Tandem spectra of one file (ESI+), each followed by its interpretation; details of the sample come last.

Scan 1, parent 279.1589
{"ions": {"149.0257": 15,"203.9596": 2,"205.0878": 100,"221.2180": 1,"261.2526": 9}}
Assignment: The ion is C16H23O4+. This scan alone may not settle the call. Eluted at 24.1 min.

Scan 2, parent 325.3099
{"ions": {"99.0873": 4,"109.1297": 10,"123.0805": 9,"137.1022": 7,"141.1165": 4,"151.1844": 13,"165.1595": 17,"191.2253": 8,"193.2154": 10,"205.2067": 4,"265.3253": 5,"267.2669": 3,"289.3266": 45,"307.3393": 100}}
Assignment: The ion is C21H41O2+. This scan alone may not settle the call. Some main peaks are unassigned, so the spectrum may be mixed. Eluted at 23.3 min.

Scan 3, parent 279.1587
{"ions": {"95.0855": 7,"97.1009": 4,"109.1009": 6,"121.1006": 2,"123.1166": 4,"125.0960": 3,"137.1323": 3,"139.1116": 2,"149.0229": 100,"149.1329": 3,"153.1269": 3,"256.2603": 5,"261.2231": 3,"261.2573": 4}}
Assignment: Likely formula C16H22O4 ([M+H]+, ion C16H23O4+). Eluted at 25.2 min.
Ranked candidates for C16H22O4 [M+H]+: Dibutyl phthalate, CCCCOC(=O)c1ccccc1C(=O)OCCCC: 0.30; Diisobutyl phthalate, CC(C)COC(=O)c1ccccc1C(=O)OCC(C)C: 0.07; MEHP, CCCCC(CC)COC(=O)c1ccccc1C(=O)O: 0.05; something else: 0.58
Fragment ions: m/z 149.0229 C8H5O3+; m/z 123.1166 C9H15+; m/z 109.1009 C8H13+; m/z 95.0855 C7H11+

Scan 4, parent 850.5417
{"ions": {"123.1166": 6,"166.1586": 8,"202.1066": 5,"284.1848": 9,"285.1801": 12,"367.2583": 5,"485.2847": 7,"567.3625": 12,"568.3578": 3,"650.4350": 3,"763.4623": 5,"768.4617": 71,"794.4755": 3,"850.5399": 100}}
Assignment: Fragments with one fitting formula: 166.1586 C11H20N+, 123.1166 C9H15+. No formula scored well. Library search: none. Eluted at 23.1 min.

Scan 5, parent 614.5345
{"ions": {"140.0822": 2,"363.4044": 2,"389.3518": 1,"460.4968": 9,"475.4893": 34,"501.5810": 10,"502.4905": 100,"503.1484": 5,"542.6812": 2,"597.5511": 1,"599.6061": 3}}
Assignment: Reads as inorganic or metal-containing ion. This scan alone may not settle the call. Eluted at 23.3 min.

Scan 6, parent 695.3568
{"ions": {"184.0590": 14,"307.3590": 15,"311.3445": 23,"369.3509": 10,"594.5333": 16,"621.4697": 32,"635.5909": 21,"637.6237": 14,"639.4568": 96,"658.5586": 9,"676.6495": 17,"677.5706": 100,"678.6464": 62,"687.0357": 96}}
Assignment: Tentative composition C35H57N2O8P2+. This ion alone may not settle the call. Some main peaks are unassigned, so the spectrum may be mixed. Eluted at 24.6 min.

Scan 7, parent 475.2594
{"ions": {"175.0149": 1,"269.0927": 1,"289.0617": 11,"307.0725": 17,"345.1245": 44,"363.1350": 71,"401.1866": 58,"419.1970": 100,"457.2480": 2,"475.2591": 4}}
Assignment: Precursor loses C4H8 to 419.1970. Tentative formulas, best first: C34H35O2+, score 0.58; C29H35N2O4+, score 0.20. Under C34H35O2+: assigned ions: 419.1970 C30H27O2+, 401.1866 C30H25O+, 363.1350 C26H19O2+, 345.1245 C26H17O+. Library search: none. Eluted at 25.0 min.

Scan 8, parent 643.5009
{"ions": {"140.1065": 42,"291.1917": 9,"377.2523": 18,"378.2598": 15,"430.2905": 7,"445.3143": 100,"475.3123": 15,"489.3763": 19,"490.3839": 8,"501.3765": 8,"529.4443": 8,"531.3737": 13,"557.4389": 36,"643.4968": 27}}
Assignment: Tentative formulas, best first: C39H67N2O5+, score 0.35. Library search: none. Eluted at 24.1 min.

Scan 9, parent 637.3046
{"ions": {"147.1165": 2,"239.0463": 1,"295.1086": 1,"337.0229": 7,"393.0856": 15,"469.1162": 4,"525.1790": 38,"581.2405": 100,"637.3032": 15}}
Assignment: Tentative composition C33H51O8P2+. This ion alone may not settle the call. Eluted at 24.5 min.
Fragment ions: m/z 637.3032 C33H51O8P2+ precursor; m/z 581.2405 C29H43O8P2+ loss of C4H8; m/z 525.1790 C25H35O8P2+; m/z 469.1162 C21H27O8P2+; m/z 393.0856 C15H23O8P2+

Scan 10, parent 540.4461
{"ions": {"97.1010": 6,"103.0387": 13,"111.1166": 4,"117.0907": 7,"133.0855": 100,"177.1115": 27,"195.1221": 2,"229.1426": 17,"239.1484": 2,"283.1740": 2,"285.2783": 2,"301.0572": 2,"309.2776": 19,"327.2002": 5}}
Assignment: Likely formula C28H58O8 ([M+NH4]+, ion C28H62NO8+). This scan alone may not settle the call. Eluted at 24.5 min.
Ranked candidates for C28H58O8 [M+NH4]+: CCCCCCCCCCCCCCOCCOCCOCCOCCOCCOCCOCCO: 0.48; something else: 0.52
Fragment ions: m/z 327.2002 C14H31O8+; m/z 229.1426 C12H21O4+; m/z 117.0907 C6H13O2+; m/z 103.0387 C4H7O3+; m/z 97.1010 C7H13+

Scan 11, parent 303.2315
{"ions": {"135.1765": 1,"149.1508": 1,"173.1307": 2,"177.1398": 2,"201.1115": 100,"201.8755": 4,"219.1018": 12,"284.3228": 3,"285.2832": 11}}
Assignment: The ion is C20H31O2+. This scan alone may not settle the call. Some main peaks are unassigned, so the spectrum may be mixed. Eluted at 23.7 min.

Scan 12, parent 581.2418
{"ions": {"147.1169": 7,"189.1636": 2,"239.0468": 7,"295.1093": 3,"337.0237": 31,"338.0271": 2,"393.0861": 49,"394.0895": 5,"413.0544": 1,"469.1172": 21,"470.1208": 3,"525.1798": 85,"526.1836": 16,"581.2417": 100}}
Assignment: Precursor loses C4H8 to 525.1798. Fragments with one fitting formula: 147.1169 C11H15+. No formula scored well. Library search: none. Eluted at 24.6 min.

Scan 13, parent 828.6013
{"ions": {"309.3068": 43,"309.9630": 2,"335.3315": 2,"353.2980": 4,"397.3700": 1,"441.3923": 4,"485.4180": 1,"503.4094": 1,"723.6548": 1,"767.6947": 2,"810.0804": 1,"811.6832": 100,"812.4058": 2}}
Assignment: The ion is C42H86NO14+. This scan alone may not settle the call. Some main peaks are unassigned, so the spectrum may be mixed. Eluted at 24.8 min.

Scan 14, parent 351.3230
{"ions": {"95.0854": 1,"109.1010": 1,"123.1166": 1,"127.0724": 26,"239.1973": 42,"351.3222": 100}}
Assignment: Likely formula C19H38N6 ([M+H]+, ion C19H39N6+). Eluted at 23.7 min.
Ranked candidates for C19H38N6 [M+H]+: CC(C)(C)CC(C)(C)Nc1nc(N)nc(NC(C)(C)CC(C)(C)C)n1 (in silico): 0.18; something else: 0.82
Fragment ions: m/z 351.3222 C19H39N6+ precursor; m/z 239.1973 C11H23N6+

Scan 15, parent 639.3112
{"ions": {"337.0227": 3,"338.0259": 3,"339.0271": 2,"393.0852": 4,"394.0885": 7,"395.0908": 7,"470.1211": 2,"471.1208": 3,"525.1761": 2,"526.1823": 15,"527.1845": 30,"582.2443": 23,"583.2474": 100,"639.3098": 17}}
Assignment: Precursor loses C4H8 to 583.2474. Tentative formulas, best first: C34H48NaO10+, score 0.22. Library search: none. Eluted at 24.8 min.

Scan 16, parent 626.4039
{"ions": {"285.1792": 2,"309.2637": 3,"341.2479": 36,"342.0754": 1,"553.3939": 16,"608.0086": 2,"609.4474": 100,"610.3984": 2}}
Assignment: The ion is C37H56NO7+. This scan alone may not settle the call. Some main peaks are unassigned, so the spectrum may be mixed. Eluted at 23.5 min.

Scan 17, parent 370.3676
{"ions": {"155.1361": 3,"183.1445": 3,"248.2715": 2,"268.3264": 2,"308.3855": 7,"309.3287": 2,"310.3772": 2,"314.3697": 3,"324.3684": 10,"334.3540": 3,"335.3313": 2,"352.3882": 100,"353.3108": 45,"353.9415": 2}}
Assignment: The ion is C23H48NO2+. This scan alone may not settle the call. Some main peaks are unassigned, so the spectrum may be mixed. Eluted at 25.2 min.

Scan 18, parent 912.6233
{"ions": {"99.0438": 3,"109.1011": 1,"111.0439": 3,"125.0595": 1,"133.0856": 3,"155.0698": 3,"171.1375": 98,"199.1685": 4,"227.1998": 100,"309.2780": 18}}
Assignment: Tentative composition C46H90NO16+. Eluted at 25.2 min.
Fragment ions: m/z 309.2780 C20H37O2+; m/z 227.1998 C14H27O2+; m/z 199.1685 C12H23O2+; m/z 171.1375 C10H19O2+

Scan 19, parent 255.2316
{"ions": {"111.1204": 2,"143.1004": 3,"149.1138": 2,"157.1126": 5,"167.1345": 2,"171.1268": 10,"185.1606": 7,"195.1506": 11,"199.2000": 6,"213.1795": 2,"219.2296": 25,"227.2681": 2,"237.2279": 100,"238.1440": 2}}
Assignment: The ion is C16H31O2+. This scan alone may not settle the call. Some main peaks are unassigned, so the spectrum may be mixed. Eluted at 24.3 min.

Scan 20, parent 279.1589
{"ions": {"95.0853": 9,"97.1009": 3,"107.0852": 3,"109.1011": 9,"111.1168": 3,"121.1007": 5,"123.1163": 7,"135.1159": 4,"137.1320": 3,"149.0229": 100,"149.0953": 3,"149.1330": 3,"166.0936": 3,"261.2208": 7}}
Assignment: Likely formula C16H22O4 ([M+H]+, ion C16H23O4+). Class: Benzene and substituted derivatives. Eluted at 23.0 min.
Ranked candidates for C16H22O4 [M+H]+: Dibutyl phthalate, CCCCOC(=O)c1ccccc1C(=O)OCCCC: 0.30; Diisobutyl phthalate, CC(C)COC(=O)c1ccccc1C(=O)OCC(C)C: 0.07; MEHP, CCCCC(CC)COC(=O)c1ccccc1C(=O)O: 0.05; something else: 0.58
Fragment ions: m/z 149.0229 C8H5O3+; m/z 123.1163 C9H15+; m/z 121.1007 C9H13+; m/z 109.1011 C8H13+; m/z 95.0853 C7H11+

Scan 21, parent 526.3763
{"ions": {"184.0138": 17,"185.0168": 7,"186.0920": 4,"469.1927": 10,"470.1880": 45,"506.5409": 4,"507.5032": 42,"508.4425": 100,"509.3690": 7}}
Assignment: The ion is C26H55NO7P+. The selected precursor is its M+2 isotope peak. Eluted at 25.3 min.

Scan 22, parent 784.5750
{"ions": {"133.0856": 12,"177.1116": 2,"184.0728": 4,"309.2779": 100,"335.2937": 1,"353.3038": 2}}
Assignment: Likely formula C40H78O13 ([M+NH4]+, ion C40H82NO13+). Eluted at 25.1 min.
Ranked candidates for C40H78O13 [M+NH4]+: CCCCCCCCC=CCCCCCCCC(=O)OCCOCCOCCOCCOCCOCCOCCOCCOCCOCCOCCO (in silico): 0.18; something else: 0.82
Fragment ions: m/z 309.2779 C20H37O2+; m/z 133.0856 C6H13O3+

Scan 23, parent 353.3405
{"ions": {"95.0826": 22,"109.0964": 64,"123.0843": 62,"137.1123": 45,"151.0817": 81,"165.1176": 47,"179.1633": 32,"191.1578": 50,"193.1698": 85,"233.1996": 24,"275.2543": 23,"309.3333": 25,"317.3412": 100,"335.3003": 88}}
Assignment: The ion is C23H45O2+. This scan alone may not settle the call. Some main peaks are unassigned, so the spectrum may be mixed. Eluted at 25.0 min.

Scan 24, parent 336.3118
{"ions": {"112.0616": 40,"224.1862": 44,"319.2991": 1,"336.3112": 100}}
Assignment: [M+H]+ of C19H37N5; best candidate, uncertain: CC(C)(C)CC(C)(C)Nc1ncnc(NC(C)(C)CC(C)(C)C)n1. Class: Triazines. Eluted at 24.4 min.
Ranked candidates for C19H37N5 [M+H]+: CC(C)(C)CC(C)(C)Nc1ncnc(NC(C)(C)CC(C)(C)C)n1: 0.53; 2-N,4-N-bis(2-ethylhexyl)-1,3,5-triazine-2,4-diamine, CCCCC(CC)CNc1ncnc(NCC(CC)CCCC)n1: 0.06; CCC(C)(C)C(C)(C)Nc1ncnc(NC(C)(C)C(C)(C)CC)n1: 0.04; something else: 0.37
Fragment ions: m/z 336.3112 C19H38N5+ precursor; m/z 224.1862 C11H22N5+

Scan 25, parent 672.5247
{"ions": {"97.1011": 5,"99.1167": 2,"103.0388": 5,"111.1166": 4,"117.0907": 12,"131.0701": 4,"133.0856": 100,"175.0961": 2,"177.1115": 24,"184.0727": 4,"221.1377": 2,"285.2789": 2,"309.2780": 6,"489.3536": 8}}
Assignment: [M+NH4]+ of C34H70O11; a weak lead is CCCCCCCCCCCCCCOCCOCCOCCOCCOCCOCCOCCOCCOCCOCCO or something close to it. Eluted at 23.4 min.
Ranked candidates for C34H70O11 [M+NH4]+: CCCCCCCCCCCCCCOCCOCCOCCOCCOCCOCCOCCOCCOCCOCCO: 0.30; something else: 0.70
Fragment ions: m/z 309.2780 C20H37O2+; m/z 177.1115 C8H17O4+; m/z 133.0856 C6H13O3+; m/z 117.0907 C6H13O2+; m/z 103.0388 C4H7O3+; m/z 97.1011 C7H13+

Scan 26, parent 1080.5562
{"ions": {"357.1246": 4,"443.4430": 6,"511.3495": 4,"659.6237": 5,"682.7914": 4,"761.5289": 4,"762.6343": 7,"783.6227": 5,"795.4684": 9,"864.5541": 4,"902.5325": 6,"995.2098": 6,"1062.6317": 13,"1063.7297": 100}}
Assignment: Tentative composition C51H86NO23+. Some main peaks are unassigned, so the spectrum may be mixed. Eluted at 25.1 min.

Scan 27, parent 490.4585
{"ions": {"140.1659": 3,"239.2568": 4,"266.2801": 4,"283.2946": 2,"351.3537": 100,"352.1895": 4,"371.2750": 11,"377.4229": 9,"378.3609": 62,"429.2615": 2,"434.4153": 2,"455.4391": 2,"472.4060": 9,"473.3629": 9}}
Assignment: Tentative composition C28H56N7+. This scan alone may not settle the call. Eluted at 23.2 min.

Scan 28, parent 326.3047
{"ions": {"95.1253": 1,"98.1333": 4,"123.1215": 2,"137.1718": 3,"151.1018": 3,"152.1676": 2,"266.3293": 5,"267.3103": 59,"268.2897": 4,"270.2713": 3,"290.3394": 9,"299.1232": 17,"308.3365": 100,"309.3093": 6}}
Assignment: Tentative composition C20H40NO2+. Some main peaks are unassigned, so the spectrum may be mixed. Eluted at 24.3 min.

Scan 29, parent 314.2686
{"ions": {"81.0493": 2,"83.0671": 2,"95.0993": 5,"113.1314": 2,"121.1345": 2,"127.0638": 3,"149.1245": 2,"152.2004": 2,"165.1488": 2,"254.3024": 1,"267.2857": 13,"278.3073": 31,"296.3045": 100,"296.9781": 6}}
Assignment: Tentative composition C18H36NO3+. This scan alone may not settle the call. Some main peaks are unassigned, so the spectrum may be mixed. Eluted at 24.3 min.

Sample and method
Source: Homo sapiens
Acquired on: LTQ Orbitrap Velos
Study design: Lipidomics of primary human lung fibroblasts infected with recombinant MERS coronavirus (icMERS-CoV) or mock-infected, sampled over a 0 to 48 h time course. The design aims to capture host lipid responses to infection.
Sample metadata: treatment: icMERS-CoV infection; time: 24 h; material: primary lung fibroblasts; method: lipidomics LC-MS/MS, HSST3 column, positive mode
Project: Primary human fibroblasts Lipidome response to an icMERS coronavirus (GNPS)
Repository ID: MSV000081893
